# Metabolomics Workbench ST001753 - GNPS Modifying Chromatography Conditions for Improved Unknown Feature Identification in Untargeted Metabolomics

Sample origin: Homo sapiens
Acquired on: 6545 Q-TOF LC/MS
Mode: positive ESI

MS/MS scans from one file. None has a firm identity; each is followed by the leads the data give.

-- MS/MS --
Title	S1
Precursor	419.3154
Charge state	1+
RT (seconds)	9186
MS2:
peak 419.3134 / 2 "C26H43O4+ precursor"
peak 337.8513 / 3
peak 312.8005 / 3
peak 311.8250 / 2
peak 294.8360 / 2
peak 237.0781 / 2
peak 167.0325 / 6 "C8H7O4+"
peak 164.0558 / 10
peak 149.0215 / 90
peak 145.0968 / 1
peak 117.0677 / 5
peak 85.1011 / 60 "C6H13+"
peak 83.0846 / 8 "C6H11+"
peak 72.0875 / 16
peak 71.0853 / 100 "C5H11+"
peak 64.9771 / 5
peak 57.0698 / 46 "C4H9+"
peak 46.0660 / 3
peak 43.0545 / 22 "C3H7+"
Interpretation: Tentative composition C26H43O4+. The call may need more than this one scan.

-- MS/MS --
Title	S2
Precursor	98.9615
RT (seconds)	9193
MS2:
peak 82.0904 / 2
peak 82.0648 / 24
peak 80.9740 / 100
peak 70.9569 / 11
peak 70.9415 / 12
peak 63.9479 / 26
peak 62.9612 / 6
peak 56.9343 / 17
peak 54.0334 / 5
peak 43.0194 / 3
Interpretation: Reads as inorganic or metal-containing ion.

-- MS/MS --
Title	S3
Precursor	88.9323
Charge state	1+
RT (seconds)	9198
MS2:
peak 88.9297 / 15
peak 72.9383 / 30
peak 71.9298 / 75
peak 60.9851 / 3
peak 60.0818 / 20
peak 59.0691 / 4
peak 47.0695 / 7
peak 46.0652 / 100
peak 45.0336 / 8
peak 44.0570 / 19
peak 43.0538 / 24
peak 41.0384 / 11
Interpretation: Reads as iron adduct ion (FeHO2+).

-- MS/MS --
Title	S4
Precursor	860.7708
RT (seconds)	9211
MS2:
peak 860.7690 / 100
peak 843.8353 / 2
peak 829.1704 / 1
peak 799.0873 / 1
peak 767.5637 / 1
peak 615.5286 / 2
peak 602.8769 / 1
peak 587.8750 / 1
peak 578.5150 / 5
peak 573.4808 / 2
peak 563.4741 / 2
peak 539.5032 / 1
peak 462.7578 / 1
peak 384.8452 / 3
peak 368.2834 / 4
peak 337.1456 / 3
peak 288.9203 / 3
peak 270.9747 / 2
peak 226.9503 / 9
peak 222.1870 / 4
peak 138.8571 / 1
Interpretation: Tentative composition C54H102NO6+.

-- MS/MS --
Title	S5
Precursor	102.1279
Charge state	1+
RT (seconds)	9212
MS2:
peak 102.1270 / 54 "C6H16N+ precursor"
peak 87.0659 / 2
peak 86.0579 / 3
peak 85.9373 / 2
peak 74.0965 / 55 "C4H12N+ loss of C2H4"
peak 73.9286 / 1
peak 73.0883 / 2
peak 72.0811 / 14 "C4H10N+ loss of C2H6"
peak 58.0653 / 100 "C3H8N+ loss of C3H8"
peak 57.0694 / 6 "C4H9+ loss of C2H7N"
peak 56.9405 / 3
peak 55.0545 / 1
peak 51.9399 / 1
peak 46.0658 / 31 "C2H8N+ loss of C4H8"
peak 46.0291 / 2
peak 44.0498 / 6 "C2H6N+ loss of C4H10"
peak 43.0546 / 1
peak 41.0395 / 9
Interpretation: Likely Triethylamine, CCN(CC)CC (C6H15N, [M+H]+). Likely class: Organonitrogen compounds.
Structure candidates for C6H15N [M+H]+, most likely first: Triethylamine, CCN(CC)CC, p=0.80; something else, p=0.20

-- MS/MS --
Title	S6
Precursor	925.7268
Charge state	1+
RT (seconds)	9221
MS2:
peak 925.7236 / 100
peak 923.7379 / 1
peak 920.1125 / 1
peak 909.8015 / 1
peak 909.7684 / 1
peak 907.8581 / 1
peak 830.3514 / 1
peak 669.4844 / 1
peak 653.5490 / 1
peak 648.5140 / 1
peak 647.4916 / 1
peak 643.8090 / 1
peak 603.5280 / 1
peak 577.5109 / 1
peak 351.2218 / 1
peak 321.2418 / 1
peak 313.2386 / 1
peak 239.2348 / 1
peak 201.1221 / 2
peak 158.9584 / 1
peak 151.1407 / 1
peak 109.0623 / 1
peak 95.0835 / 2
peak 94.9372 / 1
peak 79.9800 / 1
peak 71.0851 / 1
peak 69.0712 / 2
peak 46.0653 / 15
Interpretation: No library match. Formula: undetermined. By mass alone: 71.0851 C5H11+, 46.0653 C2H8N+.

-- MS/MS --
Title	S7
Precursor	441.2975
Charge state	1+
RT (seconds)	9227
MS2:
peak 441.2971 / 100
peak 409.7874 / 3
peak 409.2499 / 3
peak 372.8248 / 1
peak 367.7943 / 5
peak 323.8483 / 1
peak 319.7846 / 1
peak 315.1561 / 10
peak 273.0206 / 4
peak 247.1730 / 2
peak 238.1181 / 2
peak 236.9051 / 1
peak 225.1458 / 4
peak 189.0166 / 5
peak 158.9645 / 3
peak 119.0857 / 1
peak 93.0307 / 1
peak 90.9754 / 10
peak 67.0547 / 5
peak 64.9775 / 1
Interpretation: Tentatively Diisononyl phthalate, CC(C)CCCCCCOC(=O)c1ccccc1C(=O)OCCCCCCC(C)C or a related isomer (C26H42O4, [M+Na]+).

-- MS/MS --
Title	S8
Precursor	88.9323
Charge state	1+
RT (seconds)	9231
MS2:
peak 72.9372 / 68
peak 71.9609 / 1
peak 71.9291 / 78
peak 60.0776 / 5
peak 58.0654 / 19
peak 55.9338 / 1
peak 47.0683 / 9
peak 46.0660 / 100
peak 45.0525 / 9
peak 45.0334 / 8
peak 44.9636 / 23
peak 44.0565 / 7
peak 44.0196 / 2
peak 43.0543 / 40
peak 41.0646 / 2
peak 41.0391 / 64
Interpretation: Reads as iron adduct ion (FeHO2+).

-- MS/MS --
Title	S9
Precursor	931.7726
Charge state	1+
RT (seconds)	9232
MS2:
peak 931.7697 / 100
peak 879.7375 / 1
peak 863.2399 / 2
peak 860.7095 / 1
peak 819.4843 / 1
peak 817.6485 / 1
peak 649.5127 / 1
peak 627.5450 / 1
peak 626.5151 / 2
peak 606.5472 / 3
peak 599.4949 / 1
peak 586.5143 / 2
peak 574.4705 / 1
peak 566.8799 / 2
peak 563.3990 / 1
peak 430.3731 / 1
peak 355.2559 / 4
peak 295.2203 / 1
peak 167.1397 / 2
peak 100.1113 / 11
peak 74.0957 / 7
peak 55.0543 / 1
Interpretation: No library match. Formula: undetermined. By mass alone: 100.1113 C6H14N+, 74.0957 C4H12N+, 55.0543 C4H7+.

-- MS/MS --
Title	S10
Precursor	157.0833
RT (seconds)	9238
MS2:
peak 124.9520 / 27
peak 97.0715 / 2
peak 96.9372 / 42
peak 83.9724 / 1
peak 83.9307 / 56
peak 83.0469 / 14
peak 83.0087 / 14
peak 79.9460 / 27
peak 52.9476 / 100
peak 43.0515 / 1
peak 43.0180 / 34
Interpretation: Reads as inorganic or metal-containing ion.

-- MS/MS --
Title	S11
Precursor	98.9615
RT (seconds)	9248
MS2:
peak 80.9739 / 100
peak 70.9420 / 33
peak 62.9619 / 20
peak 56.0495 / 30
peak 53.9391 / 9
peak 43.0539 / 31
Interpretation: Reads as inorganic or metal-containing ion.

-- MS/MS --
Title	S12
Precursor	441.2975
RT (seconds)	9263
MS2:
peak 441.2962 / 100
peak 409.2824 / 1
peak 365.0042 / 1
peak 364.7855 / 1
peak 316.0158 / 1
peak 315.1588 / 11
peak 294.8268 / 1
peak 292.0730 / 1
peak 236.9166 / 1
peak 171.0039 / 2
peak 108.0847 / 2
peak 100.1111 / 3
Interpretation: Ion C26H42NaO4+, likely [M+Na]+ of C26H42O4; structure open.

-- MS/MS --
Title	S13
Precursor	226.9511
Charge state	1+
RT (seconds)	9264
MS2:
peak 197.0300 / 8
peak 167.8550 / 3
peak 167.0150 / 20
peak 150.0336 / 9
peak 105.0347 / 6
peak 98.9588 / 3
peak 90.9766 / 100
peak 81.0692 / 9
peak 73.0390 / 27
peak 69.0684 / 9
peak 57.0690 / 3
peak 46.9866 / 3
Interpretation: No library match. Formula: undetermined.

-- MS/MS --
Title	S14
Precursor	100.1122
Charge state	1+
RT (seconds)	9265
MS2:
peak 100.1116 / 46 "C6H14N+ precursor"
peak 98.0590 / 10
peak 85.0529 / 7
peak 83.0839 / 19
peak 82.0957 / 1
peak 82.0628 / 9
peak 72.9370 / 21
peak 72.0814 / 77 "C4H10N+ loss of C2H4"
peak 71.9534 / 1
peak 71.9293 / 36
peak 70.0646 / 17 "C4H8N+ loss of C2H6"
peak 69.0316 / 11
peak 59.0328 / 8
peak 58.0292 / 96
peak 57.0704 / 6 "C4H9+ loss of C2H5N"
peak 55.0542 / 43 "C4H7+ loss of C2H7N"
peak 51.9381 / 1
peak 45.0329 / 7
peak 44.9966 / 5
peak 44.0502 / 100 "C2H6N+ loss of C4H8"
peak 43.0548 / 11 "C3H7+ loss of C3H7N"
peak 41.0392 / 33 "C3H5+ loss of C3H9N"
Interpretation: Tentative composition C6H14N+. The call may need more than this one scan.
Structure candidates for C6H13N [M+H]+, most likely first: CC1CCCCN1, p=0.09; Cyclohexylamine, NC1CCCCC1, p=0.05; something else, p=0.86

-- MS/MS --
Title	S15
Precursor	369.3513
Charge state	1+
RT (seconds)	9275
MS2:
peak 369.3506 / 100 "C27H45+ precursor"
peak 257.2231 / 25
peak 243.2098 / 16 "C18H27+"
peak 219.2065 / 17
peak 217.1942 / 23 "C16H25+"
peak 215.1771 / 22
peak 201.1607 / 14
peak 189.1591 / 24
peak 165.1630 / 28 "C12H21+"
peak 163.1488 / 13
peak 161.1308 / 73
peak 147.1165 / 23 "C11H15+"
peak 135.1172 / 45 "C10H15+"
peak 133.0997 / 15
peak 119.0855 / 14 "C9H11+"
peak 113.0968 / 13
peak 109.1016 / 23 "C8H13+"
peak 107.0840 / 13
peak 95.0859 / 30 "C7H11+"
peak 93.0707 / 14 "C7H9+"
peak 90.9772 / 27
peak 85.1005 / 13 "C6H13+"
peak 83.0859 / 16 "C6H11+"
peak 81.0701 / 46 "C6H9+"
peak 71.0855 / 16 "C5H11+"
peak 67.0553 / 18
peak 57.0705 / 14 "C4H9+"
peak 55.0540 / 18 "C4H7+"
Interpretation: Ion formula C27H45+; adduct and structure open. Likely class: Steroids and steroid derivatives.
